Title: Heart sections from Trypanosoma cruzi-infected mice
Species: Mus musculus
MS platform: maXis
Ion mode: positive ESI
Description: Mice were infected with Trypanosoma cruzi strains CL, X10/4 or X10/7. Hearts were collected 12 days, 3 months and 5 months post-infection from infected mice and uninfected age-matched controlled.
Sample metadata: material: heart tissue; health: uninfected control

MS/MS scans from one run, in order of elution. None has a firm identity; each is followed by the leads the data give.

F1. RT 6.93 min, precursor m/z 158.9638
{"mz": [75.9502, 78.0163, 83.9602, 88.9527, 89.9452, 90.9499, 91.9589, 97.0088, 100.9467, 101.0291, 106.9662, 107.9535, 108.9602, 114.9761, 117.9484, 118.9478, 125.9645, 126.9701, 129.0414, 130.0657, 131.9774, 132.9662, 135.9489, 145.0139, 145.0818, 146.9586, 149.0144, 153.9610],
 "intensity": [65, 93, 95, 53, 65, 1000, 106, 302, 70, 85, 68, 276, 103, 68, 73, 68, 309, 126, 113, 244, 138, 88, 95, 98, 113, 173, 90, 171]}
Likely inorganic or metal-containing ion.

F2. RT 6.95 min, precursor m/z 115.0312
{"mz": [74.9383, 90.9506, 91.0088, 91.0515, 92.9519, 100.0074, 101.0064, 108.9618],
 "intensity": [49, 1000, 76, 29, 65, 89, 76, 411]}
Likely inorganic or metal-containing ion. This scan alone may not settle the call.

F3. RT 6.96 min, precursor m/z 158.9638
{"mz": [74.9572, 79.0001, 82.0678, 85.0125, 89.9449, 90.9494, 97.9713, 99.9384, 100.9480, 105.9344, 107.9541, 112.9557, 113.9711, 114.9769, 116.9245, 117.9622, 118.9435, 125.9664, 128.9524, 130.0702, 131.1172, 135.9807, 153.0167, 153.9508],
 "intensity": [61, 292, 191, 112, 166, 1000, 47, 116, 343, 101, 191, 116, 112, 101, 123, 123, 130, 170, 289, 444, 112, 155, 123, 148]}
Likely inorganic or metal-containing ion. This scan alone may not settle the call.

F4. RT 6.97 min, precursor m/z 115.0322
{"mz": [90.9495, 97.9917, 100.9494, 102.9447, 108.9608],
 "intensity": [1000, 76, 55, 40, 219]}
Likely inorganic or metal-containing ion.

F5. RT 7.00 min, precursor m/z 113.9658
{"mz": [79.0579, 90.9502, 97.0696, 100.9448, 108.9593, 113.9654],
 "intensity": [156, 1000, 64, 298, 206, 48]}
Likely inorganic or metal-containing ion. This scan alone may not settle the call.

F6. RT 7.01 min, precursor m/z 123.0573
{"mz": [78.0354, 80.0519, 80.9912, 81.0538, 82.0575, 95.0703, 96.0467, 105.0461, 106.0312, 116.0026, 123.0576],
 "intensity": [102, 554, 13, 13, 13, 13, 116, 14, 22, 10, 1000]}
Losses from the precursor: HCN to 96.0467, HNCO to 80.0519, CH3NO to 78.0354. No formula scored well. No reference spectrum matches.
